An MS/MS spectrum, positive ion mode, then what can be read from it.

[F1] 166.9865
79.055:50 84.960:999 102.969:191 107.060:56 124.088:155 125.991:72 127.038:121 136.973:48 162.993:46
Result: Reads as inorganic or metal-containing ion. A better scan would help confirm this. Elutes at 1.8 min.

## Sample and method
Organism: Mus musculus
Acquired on: maXis
Material: heart tissue
Health: uninfected control
Study: Heart sections from Trypanosoma cruzi-infected mice
